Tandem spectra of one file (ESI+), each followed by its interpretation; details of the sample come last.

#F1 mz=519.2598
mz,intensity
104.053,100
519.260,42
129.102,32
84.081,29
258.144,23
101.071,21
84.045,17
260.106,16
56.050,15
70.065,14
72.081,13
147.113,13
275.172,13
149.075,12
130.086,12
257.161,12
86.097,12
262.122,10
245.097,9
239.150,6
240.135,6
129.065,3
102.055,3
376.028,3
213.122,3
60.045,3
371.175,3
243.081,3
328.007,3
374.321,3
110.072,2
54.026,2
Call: Best ion formula, uncertain: C21H39N6O7S+. RT = 20 s.
Peak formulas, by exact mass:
56.050 = C3H6N+
70.065 = C4H8N+
72.081 = C4H10N+
84.045 = C4H6NO+
84.081 = C5H10N+
86.097 = C5H12N+
101.071 = C4H9N2O+
104.053 = C4H10NS+
129.102 = C6H13N2O+
130.086 = C6H12NO2+
147.113 = C6H15N2O2+
149.075 = C5H13N2OS+
240.135 = C11H18N3O3+
257.161 = C11H21N4O3+
258.144 = C11H20N3O4+
275.172 = C11H23N4O4+
519.260 = precursor
Chance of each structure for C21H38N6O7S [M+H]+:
CSCCC(NC(=O)C(C)NC(C)=O)C(=O)NC(CCC(N)=O)C(=O)NC(CCCCN)C(=O)O (in silico), p=13%
not listed, p=87%

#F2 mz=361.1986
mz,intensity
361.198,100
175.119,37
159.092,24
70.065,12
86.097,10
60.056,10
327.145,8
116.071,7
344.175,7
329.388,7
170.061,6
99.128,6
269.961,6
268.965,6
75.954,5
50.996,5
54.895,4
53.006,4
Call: Ion C17H25N6O3+, likely [M+H]+ of C17H24N6O3; structure open. Class: Carboxylic acids and derivatives. RT = 70 s.
Peak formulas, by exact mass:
70.065 = C4H8N+
86.097 = C5H12N+
116.071 = C5H10NO2+
159.092 = C10H11N2+
170.061 = C11H8NO+ loss of C6H17N5O2
175.119 = C6H15N4O2+ loss of C11H10N2O
361.198 = precursor
Chance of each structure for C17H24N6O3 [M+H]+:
tryptophylarginine, NC(N)=NCCCC(NC(=O)C(N)Cc1c[nH]c2ccccc12)C(=O)O, p=48%
N=C(N)NCCCC(N)C(=O)NC(Cc1c[nH]c2ccccc12)C(=O)O, p=9%
NC(N)=NCCCC(N)C(=O)OC(=O)C(N)Cc1c[nH]c2ccccc12, p=4%
not listed, p=39%

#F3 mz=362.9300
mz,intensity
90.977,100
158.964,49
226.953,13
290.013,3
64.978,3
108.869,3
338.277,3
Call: Probably not a sample metabolite as such: salt cluster ion, C2H9O10SNa6+. RT = 574 s

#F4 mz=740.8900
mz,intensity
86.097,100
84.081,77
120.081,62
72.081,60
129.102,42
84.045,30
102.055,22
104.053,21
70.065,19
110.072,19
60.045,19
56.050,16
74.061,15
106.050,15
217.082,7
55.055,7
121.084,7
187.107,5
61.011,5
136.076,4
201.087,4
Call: Fragments with one fitting formula: 129.102 C6H13N2O+, 120.081 C8H10N+, 110.072 C5H8N3+, 106.050 C3H8NO3+, 102.055 C4H8NO2+, 86.097 C5H12N+, 84.081 C5H10N+, 84.045 C4H6NO+, 74.061 C3H8NO+, 72.081 C4H10N+, 70.065 C4H8N+, 60.045 C2H6NO+, 56.050 C3H6N+, 55.055 C4H7+. RT = 266 s

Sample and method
Source: Mus musculus
MS platform: Q Exactive
Preparation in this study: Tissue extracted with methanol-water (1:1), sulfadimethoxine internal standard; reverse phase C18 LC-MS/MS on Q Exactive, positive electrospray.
This injection: material: esophagus; method: reverse phase C18, positive ESI, Q Exactive; extract: methanol-water (1:1)
Data set: ABX 3D Mouse Plates 1-16
Tags: 3DMouse
Repository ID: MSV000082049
